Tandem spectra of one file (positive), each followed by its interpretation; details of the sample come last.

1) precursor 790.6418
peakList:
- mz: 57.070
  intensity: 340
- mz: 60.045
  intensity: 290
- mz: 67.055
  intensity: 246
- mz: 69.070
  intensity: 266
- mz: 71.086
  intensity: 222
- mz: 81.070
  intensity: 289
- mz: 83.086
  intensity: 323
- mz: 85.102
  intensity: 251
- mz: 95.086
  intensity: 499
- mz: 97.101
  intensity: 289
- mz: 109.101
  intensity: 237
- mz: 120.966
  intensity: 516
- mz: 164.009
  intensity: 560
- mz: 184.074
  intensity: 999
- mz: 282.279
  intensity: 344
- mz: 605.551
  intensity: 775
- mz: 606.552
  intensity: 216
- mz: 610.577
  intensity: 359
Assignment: Mass differences fit C6H12O6 to 610.577. Low-mass fragments fit 95.086 C7H11+, 83.086 C6H11+, 81.070 C6H9+, 60.045 C2H6NO+, 57.070 C4H9+. No confident formula. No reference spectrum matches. RT 7.7 min.

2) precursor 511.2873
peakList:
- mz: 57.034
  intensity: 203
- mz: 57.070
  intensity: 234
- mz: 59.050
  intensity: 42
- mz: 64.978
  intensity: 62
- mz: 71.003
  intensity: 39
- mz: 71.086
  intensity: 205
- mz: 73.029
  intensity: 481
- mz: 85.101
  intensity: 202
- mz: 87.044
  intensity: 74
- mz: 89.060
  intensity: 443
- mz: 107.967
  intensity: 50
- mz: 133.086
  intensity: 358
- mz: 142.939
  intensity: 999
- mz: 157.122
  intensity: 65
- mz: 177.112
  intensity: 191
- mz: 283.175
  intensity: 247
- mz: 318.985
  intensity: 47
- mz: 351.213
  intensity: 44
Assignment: Low-mass fragments fit 89.060 C4H9O2+, 73.029 C3H5O2+, 71.086 C5H11+, 57.070 C4H9+, 57.034 C3H5O+. No confident formula. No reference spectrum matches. RT 7.6 min.

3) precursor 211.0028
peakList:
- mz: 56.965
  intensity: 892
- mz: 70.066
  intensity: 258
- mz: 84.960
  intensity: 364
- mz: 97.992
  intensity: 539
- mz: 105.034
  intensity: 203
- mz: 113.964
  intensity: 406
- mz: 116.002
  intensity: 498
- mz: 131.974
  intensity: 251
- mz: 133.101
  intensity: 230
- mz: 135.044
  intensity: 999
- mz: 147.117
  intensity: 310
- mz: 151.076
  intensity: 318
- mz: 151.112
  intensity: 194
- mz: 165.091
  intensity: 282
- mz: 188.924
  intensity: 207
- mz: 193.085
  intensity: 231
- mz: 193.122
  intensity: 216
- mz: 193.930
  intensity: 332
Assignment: No confident formula. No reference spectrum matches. RT 8.1 min.

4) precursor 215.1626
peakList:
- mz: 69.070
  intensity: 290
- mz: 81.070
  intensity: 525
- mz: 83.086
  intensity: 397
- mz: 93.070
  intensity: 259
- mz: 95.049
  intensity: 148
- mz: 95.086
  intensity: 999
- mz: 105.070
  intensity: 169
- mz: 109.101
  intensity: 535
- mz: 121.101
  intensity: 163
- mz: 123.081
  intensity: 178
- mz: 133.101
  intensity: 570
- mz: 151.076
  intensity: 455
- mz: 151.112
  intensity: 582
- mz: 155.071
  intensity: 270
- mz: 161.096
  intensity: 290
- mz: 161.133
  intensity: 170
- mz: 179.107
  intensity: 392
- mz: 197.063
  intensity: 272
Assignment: Low-mass fragments fit 109.101 C8H13+, 95.086 C7H11+, 83.086 C6H11+, 81.070 C6H9+, 69.070 C5H9+. No confident formula. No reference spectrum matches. RT 8.6 min.

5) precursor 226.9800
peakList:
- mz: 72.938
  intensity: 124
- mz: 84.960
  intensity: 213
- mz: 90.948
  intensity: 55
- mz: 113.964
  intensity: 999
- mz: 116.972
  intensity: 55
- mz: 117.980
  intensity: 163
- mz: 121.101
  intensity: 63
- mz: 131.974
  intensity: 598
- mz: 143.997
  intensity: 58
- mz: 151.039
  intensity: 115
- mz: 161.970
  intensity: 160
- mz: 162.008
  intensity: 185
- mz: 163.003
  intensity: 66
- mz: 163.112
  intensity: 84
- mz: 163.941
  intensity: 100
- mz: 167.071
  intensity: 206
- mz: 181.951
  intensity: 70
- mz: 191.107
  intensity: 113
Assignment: No confident formula. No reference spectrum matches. RT 8.1 min.

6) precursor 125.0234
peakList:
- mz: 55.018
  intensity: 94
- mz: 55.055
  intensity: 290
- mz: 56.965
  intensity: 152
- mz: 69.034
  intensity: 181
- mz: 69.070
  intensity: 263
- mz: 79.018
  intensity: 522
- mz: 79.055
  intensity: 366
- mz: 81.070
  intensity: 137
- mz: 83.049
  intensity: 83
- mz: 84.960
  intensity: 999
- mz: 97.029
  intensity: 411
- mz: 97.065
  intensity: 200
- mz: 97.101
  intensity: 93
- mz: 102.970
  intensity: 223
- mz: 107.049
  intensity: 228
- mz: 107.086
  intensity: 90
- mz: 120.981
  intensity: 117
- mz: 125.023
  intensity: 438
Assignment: Mass differences fit CO to 97.029, CH2O2 to 79.018. Main product ions: 97.029 C5H5O2+, 79.018 C5H3O+, 69.034 C4H5O+, 55.018 C3H3O+. Ion C6H5O3+, likely [M+H]+ of C6H4O3; structure open. Some main peaks are unassigned, so the spectrum may be mixed. RT 8.7 min.

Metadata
Organism: Homo sapiens
Mass spectrometer: Q Exactive
Clinical group: healthy
Extract: methanol
Material: urine
Method: C18 positive ESI, Q Exactive
Title: Amerindians UrbanizationGradient
Tags: feces, urine, skin, urban
MassIVE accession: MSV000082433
